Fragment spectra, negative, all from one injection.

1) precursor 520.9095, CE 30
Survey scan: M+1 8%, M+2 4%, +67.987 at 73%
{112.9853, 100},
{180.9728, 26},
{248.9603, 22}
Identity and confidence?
Reads as inorganic or metal-containing ion. Confidence 0.80. Eluted at 414 s.

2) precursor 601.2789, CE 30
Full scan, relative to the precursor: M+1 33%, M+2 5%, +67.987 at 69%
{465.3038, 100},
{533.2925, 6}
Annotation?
Tentative formulas, best first: C28H45N2O10S- 0.10. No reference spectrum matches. Eluted at 414 s.

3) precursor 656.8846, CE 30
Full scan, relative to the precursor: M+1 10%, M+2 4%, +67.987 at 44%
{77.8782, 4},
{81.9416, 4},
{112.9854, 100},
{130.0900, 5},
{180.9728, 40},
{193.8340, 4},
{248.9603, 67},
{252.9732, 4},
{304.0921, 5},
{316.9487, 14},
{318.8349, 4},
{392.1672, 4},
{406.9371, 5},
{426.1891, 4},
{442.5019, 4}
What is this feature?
Reads as inorganic or metal-containing ion. Confidence 0.80. Eluted at 415 s.

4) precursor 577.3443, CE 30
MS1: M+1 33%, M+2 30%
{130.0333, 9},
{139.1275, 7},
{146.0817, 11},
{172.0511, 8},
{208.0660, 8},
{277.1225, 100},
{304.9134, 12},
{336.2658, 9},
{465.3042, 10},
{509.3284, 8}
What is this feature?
Likely formula C29H54N2O5S ([M+Cl]-, ion C29H54ClN2O5S-). This ion alone may not settle the call. Confidence 0.75. Eluted at 415 s.
Fragment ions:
- 130.0333 = C5H8NOS-
- 146.0817 = C6H12NO3-
- 336.2658 = C18H39ClNO2-
- 465.3042 = C27H45O4S-

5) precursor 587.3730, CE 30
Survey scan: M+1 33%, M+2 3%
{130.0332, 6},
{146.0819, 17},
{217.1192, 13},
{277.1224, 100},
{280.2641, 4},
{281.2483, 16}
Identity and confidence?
Likely formula C29H54N2O5S ([M+HCOO]-, ion C30H55N2O7S-). Confidence 0.78. Eluted at 416 s.
Fragment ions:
- 130.0332 = C5H8NOS-
- 146.0819 = C6H12NO3-
- 217.1192 = C9H17N2O4-
- 280.2641 = C18H34NO-
- 281.2483 = C18H33O2-
Ranked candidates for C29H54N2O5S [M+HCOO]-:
- CCCCCCCCC=CCCCCCCCC(=O)SCCNC(=O)CCNC(=O)C(O)C(C)(C)CO (in silico), p=19%
- not listed, p=81%

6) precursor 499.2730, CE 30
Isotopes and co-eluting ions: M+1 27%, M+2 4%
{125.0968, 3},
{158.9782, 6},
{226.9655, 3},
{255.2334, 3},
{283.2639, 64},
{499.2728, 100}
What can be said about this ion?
Tentative composition C26H43O7S-. Confidence 0.51. Eluted at 416 s.
Fragment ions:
- 125.0968 = C8H13O-
- 255.2334 = C16H31O2-
- 283.2639 = C18H35O2-
- 499.2728 = precursor

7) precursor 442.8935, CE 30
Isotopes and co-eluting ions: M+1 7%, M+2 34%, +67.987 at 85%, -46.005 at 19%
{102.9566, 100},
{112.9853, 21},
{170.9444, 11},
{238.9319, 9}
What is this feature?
Reads as inorganic or metal-containing ion. Confidence 0.80. Eluted at 416 s.

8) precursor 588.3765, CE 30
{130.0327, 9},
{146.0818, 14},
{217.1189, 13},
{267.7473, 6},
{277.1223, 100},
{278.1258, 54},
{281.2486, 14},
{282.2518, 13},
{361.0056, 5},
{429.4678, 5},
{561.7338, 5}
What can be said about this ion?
Tentative composition C30H55N2O7S-. What was isolated is the M+1 isotope of that ion. Confidence 0.76. The spectrum may be mixed. Eluted at 416 s.

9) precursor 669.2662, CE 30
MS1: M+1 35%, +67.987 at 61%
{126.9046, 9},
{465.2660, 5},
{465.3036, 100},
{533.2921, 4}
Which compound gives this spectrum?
Tentative formulas, best first: C34H41N2O12- 0.15. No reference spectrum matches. Eluted at 417 s.

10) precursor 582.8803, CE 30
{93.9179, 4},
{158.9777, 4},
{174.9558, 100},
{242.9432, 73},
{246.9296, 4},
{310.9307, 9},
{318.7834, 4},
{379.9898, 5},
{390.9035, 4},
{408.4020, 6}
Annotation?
Reads as inorganic or metal-containing ion. Confidence 0.80. The spectrum may be mixed. Eluted at 417 s.

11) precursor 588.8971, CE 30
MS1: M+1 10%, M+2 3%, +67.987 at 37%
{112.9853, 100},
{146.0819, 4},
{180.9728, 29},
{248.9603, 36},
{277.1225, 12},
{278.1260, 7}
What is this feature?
Reads as inorganic or metal-containing ion. Confidence 0.80. Eluted at 418 s.

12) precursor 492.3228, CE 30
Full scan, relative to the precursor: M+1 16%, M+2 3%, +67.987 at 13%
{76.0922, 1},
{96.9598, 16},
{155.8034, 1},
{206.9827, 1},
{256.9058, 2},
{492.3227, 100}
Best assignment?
[M-H]- of C29H48O4S; probably CCC(C=CC(C)C1CCC2C3CC=C4CC(OS(=O)(=O)O)CCC4(C)C3CCC12C)C(C)C or a near isomer. What was isolated is the M+1 isotope of that ion. Confidence 0.71. Eluted at 418 s.

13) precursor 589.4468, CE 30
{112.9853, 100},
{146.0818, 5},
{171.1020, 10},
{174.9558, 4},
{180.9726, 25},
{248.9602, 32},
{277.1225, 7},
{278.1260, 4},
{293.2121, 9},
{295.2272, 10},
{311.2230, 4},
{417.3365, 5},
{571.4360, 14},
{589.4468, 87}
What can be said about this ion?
Tentative composition C36H61O6-. This ion alone may not settle the call. Much of the strong signal is not assigned to this ion. The spectrum may be mixed. Eluted at 418 s.

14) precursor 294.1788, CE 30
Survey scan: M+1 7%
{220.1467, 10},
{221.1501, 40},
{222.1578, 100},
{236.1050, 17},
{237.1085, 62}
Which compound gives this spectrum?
Composition C17H25O4-; not identified further. What was isolated is the M+1 isotope of that ion. Eluted at 418 s.

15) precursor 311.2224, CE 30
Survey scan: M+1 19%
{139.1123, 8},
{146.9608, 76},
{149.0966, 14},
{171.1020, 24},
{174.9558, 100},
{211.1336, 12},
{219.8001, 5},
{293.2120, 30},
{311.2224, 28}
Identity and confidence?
Tentative composition C18H31O4-. Much of the strong signal is not assigned to this ion. Eluted at 418 s.

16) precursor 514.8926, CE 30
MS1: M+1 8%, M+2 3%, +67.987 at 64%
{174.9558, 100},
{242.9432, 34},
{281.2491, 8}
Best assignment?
Reads as inorganic or metal-containing ion. A better scan would help confirm this. Confidence 0.78. Eluted at 418 s.

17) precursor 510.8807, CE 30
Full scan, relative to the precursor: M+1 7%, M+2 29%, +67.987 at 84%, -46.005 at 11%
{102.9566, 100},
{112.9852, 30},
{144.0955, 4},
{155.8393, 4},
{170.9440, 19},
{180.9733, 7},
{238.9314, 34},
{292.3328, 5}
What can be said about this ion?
Reads as inorganic or metal-containing ion. Confidence 0.80. Eluted at 419 s.

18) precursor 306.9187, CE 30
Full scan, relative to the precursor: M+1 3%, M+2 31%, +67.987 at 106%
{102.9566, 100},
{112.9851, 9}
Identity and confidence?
Likely salt cluster ion: C4O4ClF6Na2-. Confidence 0.94. Eluted at 419 s.

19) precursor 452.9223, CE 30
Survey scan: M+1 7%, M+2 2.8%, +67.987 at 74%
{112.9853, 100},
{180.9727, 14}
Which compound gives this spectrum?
Likely salt cluster ion: C7H7O14Na6-. Confidence 0.96. Eluted at 419 s.

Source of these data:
Source: Helicoverpa armigera
Acquired on: Thermo Fusion Tribrid Orbitrap
Sample metadata: time: early response (0.5-6 h); treatment: artificial diet with rCanPI-7 protease inhibitor; method: negative mode; material: whole larvae; medium: artificial diet; sample source: Early
Title: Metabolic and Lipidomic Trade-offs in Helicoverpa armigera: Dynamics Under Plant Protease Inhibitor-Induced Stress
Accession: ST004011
